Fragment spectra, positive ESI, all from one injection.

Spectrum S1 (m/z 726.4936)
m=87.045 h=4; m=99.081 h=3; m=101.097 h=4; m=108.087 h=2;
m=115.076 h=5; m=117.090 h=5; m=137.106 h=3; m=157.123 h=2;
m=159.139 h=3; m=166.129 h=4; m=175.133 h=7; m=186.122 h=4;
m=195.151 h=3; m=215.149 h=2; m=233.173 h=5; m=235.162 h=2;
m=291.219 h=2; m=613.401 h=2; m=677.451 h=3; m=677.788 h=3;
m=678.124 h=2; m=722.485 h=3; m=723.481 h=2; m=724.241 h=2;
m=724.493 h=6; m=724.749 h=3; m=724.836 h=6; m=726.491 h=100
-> Fragments with one fitting formula: 115.076 C6H11O2+, 101.097 C6H13O+. Formula: undetermined. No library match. Retention 9.3 min.

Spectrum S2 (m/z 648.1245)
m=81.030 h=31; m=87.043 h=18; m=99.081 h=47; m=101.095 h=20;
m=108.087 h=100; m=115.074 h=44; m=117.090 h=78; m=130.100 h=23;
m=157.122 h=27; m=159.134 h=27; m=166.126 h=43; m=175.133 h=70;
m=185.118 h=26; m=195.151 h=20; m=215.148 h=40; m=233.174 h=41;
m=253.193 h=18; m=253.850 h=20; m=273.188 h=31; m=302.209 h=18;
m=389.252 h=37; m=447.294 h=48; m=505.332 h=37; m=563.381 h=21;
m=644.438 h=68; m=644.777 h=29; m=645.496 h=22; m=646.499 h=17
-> Fragments with one fitting formula: 157.122 C9H17O2+, 99.081 C6H11O+, 87.043 C4H7O2+. Formula: undetermined. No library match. Retention 9.2 min.

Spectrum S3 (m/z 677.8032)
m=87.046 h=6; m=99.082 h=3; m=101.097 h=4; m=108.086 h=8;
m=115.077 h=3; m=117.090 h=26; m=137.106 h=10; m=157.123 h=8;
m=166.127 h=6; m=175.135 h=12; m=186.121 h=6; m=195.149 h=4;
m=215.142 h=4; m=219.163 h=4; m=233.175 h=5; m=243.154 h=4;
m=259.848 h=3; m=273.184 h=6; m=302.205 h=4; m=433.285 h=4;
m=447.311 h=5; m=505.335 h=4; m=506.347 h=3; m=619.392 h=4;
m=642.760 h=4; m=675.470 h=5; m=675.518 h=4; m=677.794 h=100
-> Fragments with one fitting formula: 157.123 C9H17O2+, 101.097 C6H13O+. Formula: undetermined. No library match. Retention 9.1 min.

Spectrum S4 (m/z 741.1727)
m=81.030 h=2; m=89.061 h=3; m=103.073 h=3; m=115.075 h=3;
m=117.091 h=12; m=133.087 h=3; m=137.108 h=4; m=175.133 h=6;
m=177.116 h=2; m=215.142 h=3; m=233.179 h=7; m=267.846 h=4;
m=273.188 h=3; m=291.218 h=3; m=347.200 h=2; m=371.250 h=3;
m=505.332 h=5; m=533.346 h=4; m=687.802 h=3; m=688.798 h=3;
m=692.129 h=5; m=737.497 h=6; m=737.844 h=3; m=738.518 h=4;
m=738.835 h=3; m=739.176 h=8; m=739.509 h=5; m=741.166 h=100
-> Fragments with one fitting formula: 137.108 C8H13N2+, 117.091 C6H13O2+, 115.075 C6H11O2+. Formula: undetermined. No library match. Retention 9.2 min.

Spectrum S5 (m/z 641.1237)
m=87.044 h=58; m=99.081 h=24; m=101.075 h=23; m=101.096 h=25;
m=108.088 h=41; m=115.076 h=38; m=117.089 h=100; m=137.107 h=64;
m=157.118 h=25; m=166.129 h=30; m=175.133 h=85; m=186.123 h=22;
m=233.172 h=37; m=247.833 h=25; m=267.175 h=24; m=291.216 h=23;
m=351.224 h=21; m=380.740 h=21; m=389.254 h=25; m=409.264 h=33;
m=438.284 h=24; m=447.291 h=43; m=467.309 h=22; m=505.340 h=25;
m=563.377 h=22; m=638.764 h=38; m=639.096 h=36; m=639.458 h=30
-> Fragments with one fitting formula: 137.107 C8H13N2+, 115.076 C6H11O2+, 101.096 C6H13O+, 99.081 C6H11O+, 87.044 C4H7O2+. Formula: undetermined. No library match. Retention 9.3 min.

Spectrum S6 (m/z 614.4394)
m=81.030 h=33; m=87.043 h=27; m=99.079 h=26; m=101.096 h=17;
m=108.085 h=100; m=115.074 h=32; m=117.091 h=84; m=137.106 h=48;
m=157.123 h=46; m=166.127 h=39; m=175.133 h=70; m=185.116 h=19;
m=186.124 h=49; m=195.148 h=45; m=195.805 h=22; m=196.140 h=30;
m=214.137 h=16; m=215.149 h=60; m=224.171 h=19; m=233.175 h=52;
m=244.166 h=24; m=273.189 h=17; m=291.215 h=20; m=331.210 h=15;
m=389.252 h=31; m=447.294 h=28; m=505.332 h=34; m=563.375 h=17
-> Fragments with one fitting formula: 157.123 C9H17O2+, 137.106 C8H13N2+, 117.091 C6H13O2+. Formula: undetermined. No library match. Retention 9.2 min.

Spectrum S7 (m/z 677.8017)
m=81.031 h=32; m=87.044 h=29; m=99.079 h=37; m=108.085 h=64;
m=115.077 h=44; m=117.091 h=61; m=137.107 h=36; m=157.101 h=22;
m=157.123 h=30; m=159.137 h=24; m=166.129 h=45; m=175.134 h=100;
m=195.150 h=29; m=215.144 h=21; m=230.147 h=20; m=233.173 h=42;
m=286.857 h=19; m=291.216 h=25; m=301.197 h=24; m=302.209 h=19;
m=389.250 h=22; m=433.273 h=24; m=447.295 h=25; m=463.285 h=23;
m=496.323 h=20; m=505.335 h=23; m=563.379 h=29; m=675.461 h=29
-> Fragments with one fitting formula: 157.101 C12H13+, 137.107 C8H13N2+, 117.091 C6H13O2+, 87.044 C4H7O2+. Formula: undetermined. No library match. Retention 9.2 min.

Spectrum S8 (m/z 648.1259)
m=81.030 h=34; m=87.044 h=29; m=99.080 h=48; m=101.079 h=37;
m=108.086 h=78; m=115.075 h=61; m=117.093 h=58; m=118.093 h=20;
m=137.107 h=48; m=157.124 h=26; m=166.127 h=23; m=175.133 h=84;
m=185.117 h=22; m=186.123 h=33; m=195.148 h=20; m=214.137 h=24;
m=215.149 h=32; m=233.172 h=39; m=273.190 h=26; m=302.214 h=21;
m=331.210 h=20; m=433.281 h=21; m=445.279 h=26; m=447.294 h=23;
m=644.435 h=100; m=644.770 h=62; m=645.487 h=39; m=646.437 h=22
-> Fragments with one fitting formula: 137.107 C8H13N2+, 115.075 C6H11O2+, 99.080 C6H11O+, 87.044 C4H7O2+. Formula: undetermined. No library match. Retention 9.2 min.

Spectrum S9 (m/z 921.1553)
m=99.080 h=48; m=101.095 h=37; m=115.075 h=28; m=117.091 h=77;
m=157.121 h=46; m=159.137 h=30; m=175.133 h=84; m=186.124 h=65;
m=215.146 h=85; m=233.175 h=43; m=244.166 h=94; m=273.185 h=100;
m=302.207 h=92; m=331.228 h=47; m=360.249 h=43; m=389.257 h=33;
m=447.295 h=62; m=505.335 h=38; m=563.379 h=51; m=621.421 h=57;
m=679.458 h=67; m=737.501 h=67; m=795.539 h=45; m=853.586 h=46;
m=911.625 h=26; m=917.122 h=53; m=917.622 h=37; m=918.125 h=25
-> Fragments with one fitting formula: 117.091 C6H13O2+, 99.080 C6H11O+. Formula: undetermined. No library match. Retention 9.2 min.

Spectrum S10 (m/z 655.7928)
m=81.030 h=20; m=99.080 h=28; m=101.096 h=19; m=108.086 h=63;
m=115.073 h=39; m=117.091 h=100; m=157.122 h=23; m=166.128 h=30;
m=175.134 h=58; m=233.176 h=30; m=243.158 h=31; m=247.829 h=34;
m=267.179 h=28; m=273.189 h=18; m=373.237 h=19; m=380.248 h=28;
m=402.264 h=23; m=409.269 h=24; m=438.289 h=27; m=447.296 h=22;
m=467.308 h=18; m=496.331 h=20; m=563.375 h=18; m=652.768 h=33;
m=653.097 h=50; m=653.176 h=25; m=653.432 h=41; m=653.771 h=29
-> Fragments with one fitting formula: 101.096 C6H13O+. Formula: undetermined. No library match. Retention 9.2 min.

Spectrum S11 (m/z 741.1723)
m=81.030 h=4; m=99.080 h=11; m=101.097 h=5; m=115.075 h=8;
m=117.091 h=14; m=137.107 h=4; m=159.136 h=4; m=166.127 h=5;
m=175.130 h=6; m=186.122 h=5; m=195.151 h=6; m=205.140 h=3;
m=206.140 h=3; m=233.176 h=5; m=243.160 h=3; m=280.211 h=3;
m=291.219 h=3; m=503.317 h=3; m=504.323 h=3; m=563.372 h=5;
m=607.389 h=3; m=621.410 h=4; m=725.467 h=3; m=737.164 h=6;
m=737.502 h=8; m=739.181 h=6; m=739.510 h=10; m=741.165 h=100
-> Fragments with one fitting formula: 137.107 C8H13N2+, 115.075 C6H11O2+, 99.080 C6H11O+. Formula: undetermined. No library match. Retention 9.2 min.

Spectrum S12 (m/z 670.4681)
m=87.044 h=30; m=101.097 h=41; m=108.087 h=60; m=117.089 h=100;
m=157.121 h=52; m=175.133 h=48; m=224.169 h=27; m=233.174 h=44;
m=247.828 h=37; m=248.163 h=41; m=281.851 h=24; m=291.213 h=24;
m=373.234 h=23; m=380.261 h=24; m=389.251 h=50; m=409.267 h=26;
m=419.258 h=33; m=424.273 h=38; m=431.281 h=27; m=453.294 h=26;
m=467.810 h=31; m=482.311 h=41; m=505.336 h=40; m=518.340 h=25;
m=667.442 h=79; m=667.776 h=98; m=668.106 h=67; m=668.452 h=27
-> Fragments with one fitting formula: 101.097 C6H13O+, 87.044 C4H7O2+. Formula: undetermined. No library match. Retention 9.2 min.

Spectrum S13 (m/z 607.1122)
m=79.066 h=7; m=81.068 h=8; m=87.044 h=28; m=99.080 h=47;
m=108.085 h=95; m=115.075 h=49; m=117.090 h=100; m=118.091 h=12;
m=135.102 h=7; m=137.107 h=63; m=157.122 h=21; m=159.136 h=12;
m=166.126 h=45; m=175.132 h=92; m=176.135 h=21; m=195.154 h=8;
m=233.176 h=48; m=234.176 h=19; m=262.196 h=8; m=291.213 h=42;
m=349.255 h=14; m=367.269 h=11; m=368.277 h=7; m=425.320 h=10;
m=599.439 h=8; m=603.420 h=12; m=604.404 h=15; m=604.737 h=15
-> Fragments with one fitting formula: 157.122 C9H17O2+, 137.107 C8H13N2+, 135.102 C6H15O3+, 115.075 C6H11O2+, 87.044 C4H7O2+. Formula: undetermined. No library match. Retention 9.2 min.

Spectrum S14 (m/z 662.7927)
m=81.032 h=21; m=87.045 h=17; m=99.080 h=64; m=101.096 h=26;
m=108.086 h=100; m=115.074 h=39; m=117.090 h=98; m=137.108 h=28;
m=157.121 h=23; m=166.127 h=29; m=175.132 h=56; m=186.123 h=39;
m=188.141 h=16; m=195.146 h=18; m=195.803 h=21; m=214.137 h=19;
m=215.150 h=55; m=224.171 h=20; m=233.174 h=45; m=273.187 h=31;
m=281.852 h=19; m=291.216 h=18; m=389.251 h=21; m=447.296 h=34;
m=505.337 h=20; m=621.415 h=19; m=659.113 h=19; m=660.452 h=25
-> Fragments with one fitting formula: 137.108 C8H13N2+, 101.096 C6H13O+, 99.080 C6H11O+, 87.045 C4H7O2+. Formula: undetermined. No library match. Retention 9.2 min.

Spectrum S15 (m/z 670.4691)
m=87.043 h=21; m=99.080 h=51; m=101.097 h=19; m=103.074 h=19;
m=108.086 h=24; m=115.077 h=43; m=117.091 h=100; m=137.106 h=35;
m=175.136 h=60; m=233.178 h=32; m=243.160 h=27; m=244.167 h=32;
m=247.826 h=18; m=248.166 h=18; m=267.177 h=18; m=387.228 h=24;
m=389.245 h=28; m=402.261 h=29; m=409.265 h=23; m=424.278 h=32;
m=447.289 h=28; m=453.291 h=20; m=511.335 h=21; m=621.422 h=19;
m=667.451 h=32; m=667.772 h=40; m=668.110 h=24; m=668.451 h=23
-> Fragments with one fitting formula: 99.080 C6H11O+. Formula: undetermined. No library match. Retention 9.2 min.

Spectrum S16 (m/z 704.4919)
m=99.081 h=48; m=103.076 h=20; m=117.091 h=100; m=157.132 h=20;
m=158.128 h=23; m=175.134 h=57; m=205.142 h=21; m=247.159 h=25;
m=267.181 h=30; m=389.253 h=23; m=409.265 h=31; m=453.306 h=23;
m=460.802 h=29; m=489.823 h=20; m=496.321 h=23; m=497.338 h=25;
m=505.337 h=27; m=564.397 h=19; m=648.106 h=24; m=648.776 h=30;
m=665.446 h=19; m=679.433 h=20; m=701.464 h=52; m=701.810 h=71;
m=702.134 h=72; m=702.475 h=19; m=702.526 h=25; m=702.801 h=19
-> Fragments with one fitting formula: 158.128 C7H16N3O+, 117.091 C6H13O2+, 103.076 C5H11O2+, 99.081 C6H11O+. Formula: undetermined. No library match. Retention 9.3 min.

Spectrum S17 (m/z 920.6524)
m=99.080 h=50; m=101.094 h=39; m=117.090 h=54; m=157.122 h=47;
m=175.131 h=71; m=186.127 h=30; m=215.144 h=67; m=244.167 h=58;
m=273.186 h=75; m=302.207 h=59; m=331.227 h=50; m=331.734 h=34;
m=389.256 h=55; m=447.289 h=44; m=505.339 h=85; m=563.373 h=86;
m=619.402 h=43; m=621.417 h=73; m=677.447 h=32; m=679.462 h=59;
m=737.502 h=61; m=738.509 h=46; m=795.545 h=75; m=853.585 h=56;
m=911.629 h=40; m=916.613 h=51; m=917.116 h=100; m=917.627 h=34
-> Fragments with one fitting formula: 157.122 C9H17O2+, 99.080 C6H11O+. Formula: undetermined. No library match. Retention 9.1 min.

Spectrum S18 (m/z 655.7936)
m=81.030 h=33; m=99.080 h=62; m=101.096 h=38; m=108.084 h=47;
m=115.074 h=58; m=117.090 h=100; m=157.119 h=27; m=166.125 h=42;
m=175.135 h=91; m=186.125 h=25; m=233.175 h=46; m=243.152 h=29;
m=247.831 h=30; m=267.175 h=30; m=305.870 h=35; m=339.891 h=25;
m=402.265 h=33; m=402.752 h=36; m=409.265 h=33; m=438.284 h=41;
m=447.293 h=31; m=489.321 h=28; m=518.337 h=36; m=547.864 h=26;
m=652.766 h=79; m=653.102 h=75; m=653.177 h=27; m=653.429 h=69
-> Fragments with one fitting formula: 101.096 C6H13O+, 99.080 C6H11O+. Formula: undetermined. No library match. Retention 9.2 min.

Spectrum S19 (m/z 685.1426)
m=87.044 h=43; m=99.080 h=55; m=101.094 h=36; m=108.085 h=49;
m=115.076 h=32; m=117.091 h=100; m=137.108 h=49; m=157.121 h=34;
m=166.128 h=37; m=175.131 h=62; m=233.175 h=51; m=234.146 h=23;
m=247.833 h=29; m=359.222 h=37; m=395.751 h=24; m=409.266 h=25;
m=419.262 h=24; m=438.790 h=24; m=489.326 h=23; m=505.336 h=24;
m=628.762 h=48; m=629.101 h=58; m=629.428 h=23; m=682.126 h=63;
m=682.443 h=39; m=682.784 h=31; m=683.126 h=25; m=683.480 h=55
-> Fragments with one fitting formula: 117.091 C6H13O2+, 115.076 C6H11O2+, 87.044 C4H7O2+. Formula: undetermined. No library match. Retention 9.1 min.
